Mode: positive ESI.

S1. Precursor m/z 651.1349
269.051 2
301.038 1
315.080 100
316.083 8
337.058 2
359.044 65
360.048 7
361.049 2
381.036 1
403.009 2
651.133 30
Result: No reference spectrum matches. Formula candidates: C30H28NaO15+ (score 0.26, explains 100%). Eluted at 0.3 min.

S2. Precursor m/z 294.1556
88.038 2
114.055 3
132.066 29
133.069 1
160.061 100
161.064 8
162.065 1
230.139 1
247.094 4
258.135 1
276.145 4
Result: C12H24NO7+; most likely C12H23NO7 as [M+H]+. No structure assigned. Eluted at 0.4 min.

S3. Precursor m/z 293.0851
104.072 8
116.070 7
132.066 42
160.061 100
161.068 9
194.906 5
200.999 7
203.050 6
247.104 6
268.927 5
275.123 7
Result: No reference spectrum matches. Formula: undetermined. Small ions: 116.070 C5H10NO2+, 104.072 C4H10NO2+. Eluted at 1.0 min.

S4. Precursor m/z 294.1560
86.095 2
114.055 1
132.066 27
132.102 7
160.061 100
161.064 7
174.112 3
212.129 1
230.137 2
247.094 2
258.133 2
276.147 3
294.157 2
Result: C12H24NO7+; most likely C12H23NO7 as [M+H]+. No structure assigned. Likely class: Carboxylic acids and derivatives. Eluted at 0.6 min.

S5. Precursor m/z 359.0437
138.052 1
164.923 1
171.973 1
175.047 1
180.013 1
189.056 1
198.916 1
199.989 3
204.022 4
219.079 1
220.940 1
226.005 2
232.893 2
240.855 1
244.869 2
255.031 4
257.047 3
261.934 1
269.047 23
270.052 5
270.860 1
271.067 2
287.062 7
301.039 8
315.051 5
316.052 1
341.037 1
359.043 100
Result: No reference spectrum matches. Formula candidates: C17H12ClN2O5+ (score 0.10, explains 77%). Precursor loses CO2 to 315.051. Eluted at 0.2 min.

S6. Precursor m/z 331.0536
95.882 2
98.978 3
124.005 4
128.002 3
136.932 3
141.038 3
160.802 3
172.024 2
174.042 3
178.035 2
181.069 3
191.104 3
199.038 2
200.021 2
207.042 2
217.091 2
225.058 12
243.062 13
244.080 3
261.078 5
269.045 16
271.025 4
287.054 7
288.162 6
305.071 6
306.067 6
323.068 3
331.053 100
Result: Tentative composition C10H16KN2O8+. This ion alone may not settle the call. Eluted at 0.3 min.

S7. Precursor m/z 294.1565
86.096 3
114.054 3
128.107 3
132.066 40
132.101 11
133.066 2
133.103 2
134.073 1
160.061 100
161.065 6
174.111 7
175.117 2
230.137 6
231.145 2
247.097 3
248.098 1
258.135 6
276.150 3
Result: C12H24NO7+; most likely C12H23NO7 as [M+H]+. No structure assigned. Likely class: Carboxylic acids and derivatives. This scan alone may not settle the call. Eluted at 0.6 min.

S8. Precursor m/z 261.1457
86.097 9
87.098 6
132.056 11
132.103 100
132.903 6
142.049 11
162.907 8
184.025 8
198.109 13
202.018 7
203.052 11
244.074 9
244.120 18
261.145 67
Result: Tentatively 2-[[(4S)-4-amino-4-carboxybutanoyl]amino]hexanoic acid, CCCCC(NC(=O)CCC(N)C(=O)O)C(=O)O or a related isomer (C11H20N2O5, [M+H]+). Eluted at 1.7 min.

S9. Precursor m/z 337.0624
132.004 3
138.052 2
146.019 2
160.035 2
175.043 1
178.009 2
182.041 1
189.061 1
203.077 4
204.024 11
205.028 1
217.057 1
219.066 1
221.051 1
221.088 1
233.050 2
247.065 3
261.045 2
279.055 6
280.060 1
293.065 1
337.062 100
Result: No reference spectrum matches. Formula candidates: C13H13N4O5S+ (score 0.22, explains 97%). Eluted at 0.3 min.

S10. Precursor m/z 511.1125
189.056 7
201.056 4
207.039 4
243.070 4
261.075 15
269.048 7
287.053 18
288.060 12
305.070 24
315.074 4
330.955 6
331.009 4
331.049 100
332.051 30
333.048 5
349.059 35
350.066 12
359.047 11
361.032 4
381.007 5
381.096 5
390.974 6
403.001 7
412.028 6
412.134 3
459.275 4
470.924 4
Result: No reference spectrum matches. Formula candidates: C22H23O14+ (score 0.52, explains 88%). If right, neutral C22H22O14, [M+H]+. Precursor loses C6H10O5 to 349.059, C6H12O6 to 331.049. Eluted at 0.5 min.

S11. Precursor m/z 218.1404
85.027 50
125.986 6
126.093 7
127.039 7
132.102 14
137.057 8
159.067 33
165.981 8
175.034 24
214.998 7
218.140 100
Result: Tentative composition C10H20NO4+. Eluted at 0.5 min.

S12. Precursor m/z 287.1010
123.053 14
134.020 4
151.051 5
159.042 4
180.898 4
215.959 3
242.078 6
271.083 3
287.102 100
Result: Tentative composition C13H16N2NaO4+. Eluted at 2.2 min.
Candidates for C13H16N2O4 [M+Na]+, with the chance of each: 30% Phenylacetylglutamine, NC(=O)CCC(NC(=O)Cc1ccccc1)C(=O)O; 70% other

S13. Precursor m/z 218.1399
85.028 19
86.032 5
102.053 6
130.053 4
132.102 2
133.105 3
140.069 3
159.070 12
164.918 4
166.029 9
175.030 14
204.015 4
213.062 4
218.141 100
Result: Fragment formulas: 102.053 C4H8NO2+, 85.028 C4H5O2+. Composition C10H20NO4+; not identified further. Eluted at 0.5 min.

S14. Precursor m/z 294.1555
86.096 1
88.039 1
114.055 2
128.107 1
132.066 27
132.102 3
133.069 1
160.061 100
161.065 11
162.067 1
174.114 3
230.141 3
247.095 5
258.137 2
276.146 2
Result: C12H24NO7+; most likely C12H23NO7 as [M+H]+. No structure assigned. Likely class: Carboxylic acids and derivatives. Eluted at 0.5 min.

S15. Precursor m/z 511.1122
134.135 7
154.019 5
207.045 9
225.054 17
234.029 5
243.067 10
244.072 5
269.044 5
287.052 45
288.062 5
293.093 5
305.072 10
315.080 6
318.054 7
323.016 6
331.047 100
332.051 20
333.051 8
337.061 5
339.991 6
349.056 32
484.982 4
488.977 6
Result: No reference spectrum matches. Formula: undetermined. Precursor loses C6H10O5 to 349.056, C6H12O6 to 331.047. Eluted at 0.5 min.

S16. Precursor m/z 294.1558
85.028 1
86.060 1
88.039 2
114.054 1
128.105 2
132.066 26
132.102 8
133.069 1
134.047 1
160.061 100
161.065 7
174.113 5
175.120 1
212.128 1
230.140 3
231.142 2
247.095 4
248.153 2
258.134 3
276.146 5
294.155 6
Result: Fragment formulas: 160.061 C6H10NO4+, 132.102 C6H14NO2+, 132.066 C5H10NO3+. C12H24NO7+; most likely C12H23NO7 as [M+H]+. No structure assigned. Eluted at 0.6 min.

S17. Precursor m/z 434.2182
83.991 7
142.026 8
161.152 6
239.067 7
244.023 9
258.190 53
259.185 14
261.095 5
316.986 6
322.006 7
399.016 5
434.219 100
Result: Composition C23H32NO7+; not identified further. This scan alone may not settle the call. Eluted at 2.2 min.

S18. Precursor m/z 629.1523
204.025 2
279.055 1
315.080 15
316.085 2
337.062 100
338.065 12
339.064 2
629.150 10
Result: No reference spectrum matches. Formula candidates: C28H30NaO15+ (score 0.11, explains 100%). Eluted at 0.3 min.

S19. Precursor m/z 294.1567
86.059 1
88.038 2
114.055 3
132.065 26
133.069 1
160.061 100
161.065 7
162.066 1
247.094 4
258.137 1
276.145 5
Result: Assigned ions: 276.145 C12H22NO6+, 160.061 C6H10NO4+, 132.065 C5H10NO3+. C12H24NO7+; most likely C12H23NO7 as [M+H]+. No structure assigned. Likely class: Carboxylic acids and derivatives. Eluted at 0.4 min.

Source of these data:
Species: Homo sapiens
Mass spectrometer: maXis
Preparation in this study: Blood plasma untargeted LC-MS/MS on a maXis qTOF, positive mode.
Time: 480 min after dosing
Method: LC-MS/MS positive mode maXis
Clinical group: before antibiotics
Material: blood plasma
Treatment: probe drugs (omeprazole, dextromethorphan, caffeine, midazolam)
Title: INN - Drug Metabolism Blood
Keywords: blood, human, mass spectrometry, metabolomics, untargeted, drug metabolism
